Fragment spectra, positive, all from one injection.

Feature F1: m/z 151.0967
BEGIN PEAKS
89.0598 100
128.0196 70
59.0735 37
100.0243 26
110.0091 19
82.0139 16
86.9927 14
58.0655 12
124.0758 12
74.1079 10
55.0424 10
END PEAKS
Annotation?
[M+H]+ of C6H14O4, probably Triethylene glycol, OCCOCCOCCO. Much of the strong signal is not assigned to this ion. tR 7.1 min.

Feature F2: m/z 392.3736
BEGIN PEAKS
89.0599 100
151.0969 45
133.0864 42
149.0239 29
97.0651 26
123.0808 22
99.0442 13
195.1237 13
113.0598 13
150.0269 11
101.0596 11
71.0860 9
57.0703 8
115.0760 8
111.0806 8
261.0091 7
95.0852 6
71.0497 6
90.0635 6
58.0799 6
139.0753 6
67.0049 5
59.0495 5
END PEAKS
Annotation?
Tentatively 2-[2-(2-hexadecoxyethoxy)ethoxy]ethanol, CCCCCCCCCCCCCCCCOCCOCCOCCO or a related isomer (C22H46O4, [M+NH4]+). This scan alone may not settle the call. Estimated probability 0.59. tR 7.1 min.
Peak formulas, by exact mass: 151.0969 C6H15O4+; 115.0760 C6H11O2+; 113.0598 C6H9O2+; 111.0806 C7H11O+; 101.0596 C5H9O2+; 99.0442 C5H7O2+; 97.0651 C6H9O+; 95.0852 C7H11+; 71.0860 C5H11+; 71.0497 C4H7O+; 59.0495 C3H7O+; 57.0703 C4H9+
Chance of each structure for C22H46O4 [M+NH4]+: 2-[2-(2-hexadecoxyethoxy)ethoxy]ethanol, CCCCCCCCCCCCCCCCOCCOCCOCCO: 0.59; something else: 0.41

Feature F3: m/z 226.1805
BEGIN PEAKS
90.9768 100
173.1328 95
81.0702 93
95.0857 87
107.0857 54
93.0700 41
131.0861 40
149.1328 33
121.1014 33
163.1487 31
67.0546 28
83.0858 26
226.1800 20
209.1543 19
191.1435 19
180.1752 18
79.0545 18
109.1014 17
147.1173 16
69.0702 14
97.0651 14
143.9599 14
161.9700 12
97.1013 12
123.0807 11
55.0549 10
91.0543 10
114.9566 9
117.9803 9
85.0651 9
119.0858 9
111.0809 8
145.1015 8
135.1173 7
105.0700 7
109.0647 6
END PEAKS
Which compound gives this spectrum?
The ion is C13H24NO2+. Estimated probability 1.00. tR 7.4 min.
Peak formulas, by exact mass: 226.1800 precursor; 209.1543 C13H21O2+ loss of NH3; 191.1435 C13H19O+ loss of H2O + NH3; 180.1752 C12H22N+ loss of CH2O2; 173.1328 C13H17+ loss of 2 H2O + NH3; 163.1487 C12H19+ loss of CH5NO2; 149.1328 C11H17+ loss of C2H7NO2; 147.1173 C11H15+ loss of C2H9NO2; 145.1015 C11H13+ loss of C2H11NO2; 135.1173 C10H15+ loss of C3H9NO2; 131.0861 C10H11+ loss of C3H13NO2; 121.1014 C9H13+; 119.0858 C9H11+; 111.0809 C7H11O+; 109.1014 C8H13+; 109.0647 C7H9O+; 107.0857 C8H11+; 105.0700 C8H9+; 97.1013 C7H13+; 97.0651 C6H9O+; 95.0857 C7H11+; 93.0700 C7H9+; 91.0543 C7H7+; 85.0651 C5H9O+; 83.0858 C6H11+; 81.0702 C6H9+; 79.0545 C6H7+; 69.0702 C5H9+; 67.0546 C5H7+; 55.0549 C4H7+

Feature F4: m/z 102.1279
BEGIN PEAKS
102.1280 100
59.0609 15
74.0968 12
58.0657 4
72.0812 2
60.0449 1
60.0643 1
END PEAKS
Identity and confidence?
The ion is C6H16N+. Likely class: Organonitrogen compounds. Estimated probability 0.97. tR 7.4 min.
Peak formulas, by exact mass: 102.1280 precursor; 74.0968 C4H12N+ loss of C2H4; 72.0812 C4H10N+ loss of C2H6; 58.0657 C3H8N+ loss of C3H8

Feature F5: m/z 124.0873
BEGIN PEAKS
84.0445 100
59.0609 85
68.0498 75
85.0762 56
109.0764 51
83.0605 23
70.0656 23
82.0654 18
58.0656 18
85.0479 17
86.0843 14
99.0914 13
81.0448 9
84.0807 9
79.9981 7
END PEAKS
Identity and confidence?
The ion is C6H10N3+. Estimated probability 0.94. tR 7.7 min.
Peak formulas, by exact mass: 85.0762 C4H9N2+ loss of C2HN; 84.0807 C5H10N+ loss of CN2; 83.0605 C4H7N2+ loss of C2H3N; 82.0654 C5H8N+ loss of CH2N2; 81.0448 C4H5N2+ loss of C2H5N; 70.0656 C4H8N+ loss of C2H2N2; 68.0498 C4H6N+ loss of C2H4N2; 59.0609 C2H7N2+ loss of C4H3N; 58.0656 C3H8N+ loss of C3H2N2

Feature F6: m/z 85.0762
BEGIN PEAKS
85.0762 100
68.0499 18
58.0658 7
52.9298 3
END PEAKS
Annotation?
Ion C4H9N2+, likely [M+H]+ of C4H8N2; structure open. This scan alone may not settle the call. Estimated probability 0.80. tR 7.8 min.
Peak formulas, by exact mass: 85.0762 precursor; 68.0499 C4H6N+ loss of NH3; 58.0658 C3H8N+ loss of HCN

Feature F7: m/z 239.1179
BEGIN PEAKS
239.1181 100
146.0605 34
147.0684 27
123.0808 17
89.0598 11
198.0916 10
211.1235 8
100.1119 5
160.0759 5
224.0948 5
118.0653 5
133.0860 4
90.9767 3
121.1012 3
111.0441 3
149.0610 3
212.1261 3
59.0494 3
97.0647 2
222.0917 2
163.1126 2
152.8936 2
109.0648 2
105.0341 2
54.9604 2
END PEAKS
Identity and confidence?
Ion C15H15N2O+, likely [M+H]+ of C15H14N2O; structure open. This scan alone may not settle the call. Estimated probability 0.86. tR 7.9 min.
Peak formulas, by exact mass: 239.1181 precursor; 224.0948 C14H12N2O+•; 222.0917 C15H12NO+ loss of NH3; 211.1235 C14H15N2+ loss of CO; 198.0916 C13H12NO+ loss of C2H3N; 160.0759 C10H10NO+ loss of C5H5N; 147.0684 C9H9NO+•; 146.0605 C9H8NO+ loss of C6H7N; 118.0653 C8H8N+; 109.0648 C7H9O+; 105.0341 C7H5O+; 97.0647 C6H9O+; 59.0494 C3H7O+
Chance of each structure for C15H14N2O [M+H]+: 1-methyl-3-(pyridin-4-ylmethyl)-3H-indol-2-one, CN1C(=O)C(Cc2ccncc2)c2ccccc21: 0.09; 1-methyl-3-(pyridin-3-ylmethyl)-3H-indol-2-one, CN1C(=O)C(Cc2cccnc2)c2ccccc21: 0.03; something else: 0.88

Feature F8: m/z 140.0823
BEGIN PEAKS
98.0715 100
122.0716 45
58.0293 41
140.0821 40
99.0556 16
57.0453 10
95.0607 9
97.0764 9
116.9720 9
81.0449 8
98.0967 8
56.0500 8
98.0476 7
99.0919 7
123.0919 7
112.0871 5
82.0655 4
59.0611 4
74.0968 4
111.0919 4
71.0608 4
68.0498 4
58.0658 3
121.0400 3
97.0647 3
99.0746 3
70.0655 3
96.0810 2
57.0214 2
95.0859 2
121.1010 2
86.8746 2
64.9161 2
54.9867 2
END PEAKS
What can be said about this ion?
Ion C6H10N3O+, likely [M+H]+ of C6H9N3O; structure open. Estimated probability 0.84. tR 8.1 min.
Peak formulas, by exact mass: 140.0821 precursor; 122.0716 C6H8N3+ loss of H2O; 112.0871 C5H10N3+ loss of CO; 99.0556 C4H7N2O+ loss of C2H3N; 98.0715 C4H8N3+ loss of C2H2O; 97.0764 C5H9N2+ loss of HNCO; 95.0607 C5H7N2+ loss of CH3NO; 82.0655 C5H8N+ loss of CH2N2O; 81.0449 C4H5N2+ loss of C2H5NO; 59.0611 C2H7N2+ loss of C4H3NO; 58.0293 C2H4NO+ loss of C4H6N2; 57.0453 C2H5N2+ loss of C4H5NO; 56.0500 C3H6N+ loss of C3H4N2O

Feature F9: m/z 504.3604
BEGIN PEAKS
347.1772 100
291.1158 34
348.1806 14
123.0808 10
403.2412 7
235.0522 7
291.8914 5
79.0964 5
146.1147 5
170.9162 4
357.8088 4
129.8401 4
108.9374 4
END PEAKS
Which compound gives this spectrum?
Formula candidates: C30H51NO3P+ (score 0.17, explains 57%). tR 8.1 min.

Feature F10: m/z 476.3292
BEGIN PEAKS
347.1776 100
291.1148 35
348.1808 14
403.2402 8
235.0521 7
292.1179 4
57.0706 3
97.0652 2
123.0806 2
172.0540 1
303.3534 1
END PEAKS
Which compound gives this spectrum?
[M+NH4]+ of C28H43O3P; best candidate, uncertain: bis(2,4-ditert-butylphenyl) hydrogen phosphite, CC(C)(C)c1ccc(OP(O)Oc2ccc(C(C)(C)C)cc2C(C)(C)C)c(C(C)(C)C)c1. Likely class: Benzene and substituted derivatives. Estimated probability 0.57. tR 8.1 min.
Peak formulas, by exact mass: 403.2402 C24H36O3P+ loss of C4H11N; 347.1776 C20H28O3P+; 291.1148 C16H20O3P+; 235.0521 C12H12O3P+
Chance of each structure for C28H43O3P [M+NH4]+: bis(2,4-ditert-butylphenyl) hydrogen phosphite, CC(C)(C)c1ccc(OP(O)Oc2ccc(C(C)(C)C)cc2C(C)(C)C)c(C(C)(C)C)c1: 0.57; something else: 0.43

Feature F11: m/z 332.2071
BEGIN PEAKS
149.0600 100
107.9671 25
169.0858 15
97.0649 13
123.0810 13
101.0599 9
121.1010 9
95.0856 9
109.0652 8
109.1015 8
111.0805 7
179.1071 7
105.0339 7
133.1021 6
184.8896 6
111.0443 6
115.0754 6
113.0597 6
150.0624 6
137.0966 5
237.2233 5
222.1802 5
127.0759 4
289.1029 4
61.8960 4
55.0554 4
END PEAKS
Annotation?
Formula candidates: C16H30NO6+ (score 0.67, explains 85%). If C16H30NO6+: fragments: 179.1071 C11H15O2+, 169.0858 C9H13O3+, 149.0600 C9H9O2+, 137.0966 C9H13O+, 133.1021 C10H13+, 127.0759 C7H11O2+, 121.1010 C9H13+, 115.0754 C6H11O2+, 113.0597 C6H9O2+, 111.0805 C7H11O+, 111.0443 C6H7O2+, 109.1015 C8H13+, 109.0652 C7H9O+, 105.0339 C7H5O+, 101.0599 C5H9O2+, 97.0649 C6H9O+, 95.0856 C7H11+. tR 8.2 min.

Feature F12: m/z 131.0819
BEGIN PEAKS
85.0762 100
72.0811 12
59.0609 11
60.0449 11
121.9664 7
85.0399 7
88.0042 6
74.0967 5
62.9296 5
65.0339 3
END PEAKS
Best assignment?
Ion C5H11N2O2+, likely [M+H]+ of C5H10N2O2; structure open. Likely class: Carboxylic acids and derivatives. Estimated probability 0.85. tR 8.2 min.
Peak formulas, by exact mass: 85.0762 C4H9N2+ loss of CH2O2; 85.0399 C3H5N2O+ loss of C2H6O; 72.0811 C4H10N+ loss of CHNO2; 60.0449 C2H6NO+ loss of C3H5NO; 59.0609 C2H7N2+ loss of C3H4O2
Chance of each structure for C5H10N2O2 [M+H]+: O=C(O)C1CCCNN1: 0.20; 1-amino-l-proline, NN1CCCC1C(=O)O: 0.06; piperazine-2-carboxylic acid, O=C(O)C1CNCCN1: 0.05; something else: 0.69

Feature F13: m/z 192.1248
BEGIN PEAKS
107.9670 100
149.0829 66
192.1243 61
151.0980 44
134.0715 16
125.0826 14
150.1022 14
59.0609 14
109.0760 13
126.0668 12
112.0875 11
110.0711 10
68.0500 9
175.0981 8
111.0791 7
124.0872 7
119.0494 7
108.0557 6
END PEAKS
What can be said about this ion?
The ion is C9H14N5+. Estimated probability 0.98. tR 8.2 min.
Peak formulas, by exact mass: 192.1243 precursor; 175.0981 C9H11N4+ loss of NH3; 151.0980 C7H11N4+ loss of C2H3N; 150.1022 C8H12N3+ loss of CH2N2; 149.0829 C7H9N4+ loss of C2H5N; 134.0715 C7H8N3+ loss of C2H6N2; 125.0826 C5H9N4+ loss of C4H5N; 124.0872 C6H10N3+ loss of C3H4N2; 112.0875 C5H10N3+ loss of C4H4N2; 110.0711 C5H8N3+ loss of C4H6N2; 109.0760 C6H9N2+ loss of C3H5N3; 108.0557 C5H6N3+ loss of C4H8N2; 68.0500 C4H6N+; 59.0609 C2H7N2+

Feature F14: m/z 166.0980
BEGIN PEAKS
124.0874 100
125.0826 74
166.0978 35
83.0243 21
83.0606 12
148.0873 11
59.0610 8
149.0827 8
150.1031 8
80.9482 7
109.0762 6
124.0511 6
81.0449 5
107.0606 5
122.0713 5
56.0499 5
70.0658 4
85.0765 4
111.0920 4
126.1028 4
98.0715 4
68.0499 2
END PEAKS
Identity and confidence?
Ion C8H12N3O+, likely [M+H]+ of C8H11N3O; structure open. Estimated probability 0.87. tR 8.2 min.
Peak formulas, by exact mass: 166.0978 precursor; 148.0873 C8H10N3+ loss of H2O; 124.0874 C6H10N3+ loss of C2H2O; 124.0511 C5H6N3O+ loss of C3H6; 122.0713 C6H8N3+ loss of C2H4O; 109.0762 C6H9N2+ loss of C2H3NO; 107.0606 C6H7N2+ loss of C2H5NO; 83.0606 C4H7N2+ loss of C4H5NO; 83.0243 C3H3N2O+ loss of C5H9N; 81.0449 C4H5N2+ loss of C4H7NO; 70.0658 C4H8N+ loss of C4H4N2O; 59.0610 C2H7N2+; 56.0499 C3H6N+
Chance of each structure for C8H11N3O [M+H]+: N-(2,5-dimethylpyrimidin-4-yl)acetamide, CC(=O)Nc1nc(C)ncc1C (in silico): 0.09; CC(=O)Nc1cnc(C)nc1C (in silico): 0.04; CC(=O)Nc1nc(C)cnc1C (in silico): 0.04; something else: 0.83

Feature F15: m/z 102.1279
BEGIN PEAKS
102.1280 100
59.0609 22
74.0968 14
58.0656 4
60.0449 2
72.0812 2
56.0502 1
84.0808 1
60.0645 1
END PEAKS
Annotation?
The ion is C6H16N+. tR 8.3 min.

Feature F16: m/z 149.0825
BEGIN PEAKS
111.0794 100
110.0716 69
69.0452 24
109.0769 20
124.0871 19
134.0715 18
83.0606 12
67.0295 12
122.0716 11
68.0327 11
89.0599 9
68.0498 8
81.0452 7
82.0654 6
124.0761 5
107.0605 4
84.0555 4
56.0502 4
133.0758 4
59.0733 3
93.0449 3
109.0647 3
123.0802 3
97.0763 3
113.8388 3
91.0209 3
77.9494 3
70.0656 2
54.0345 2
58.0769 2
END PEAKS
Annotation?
Ion formula probably C7H9N4+. Estimated probability 0.90. tR 8.4 min.
Peak formulas, by exact mass: 122.0716 C6H8N3+ loss of HCN; 110.0716 C5H8N3+ loss of C2HN; 109.0769 C6H9N2+ loss of CN2; 107.0605 C6H7N2+ loss of CH2N2; 83.0606 C4H7N2+ loss of C3H2N2; 82.0654 C5H8N+ loss of C2HN3; 81.0452 C4H5N2+ loss of C3H4N2; 69.0452 C3H5N2+ loss of C4H4N2; 68.0498 C4H6N+ loss of C3H3N3; 67.0295 C3H3N2+ loss of C4H6N2

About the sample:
Instrument: Q Exactive
Study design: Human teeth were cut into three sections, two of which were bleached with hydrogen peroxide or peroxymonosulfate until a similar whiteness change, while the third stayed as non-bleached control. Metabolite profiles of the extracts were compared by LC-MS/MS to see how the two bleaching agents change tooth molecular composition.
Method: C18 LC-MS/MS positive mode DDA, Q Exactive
Run type: blank
Study: phase 3 300 human teeth samples
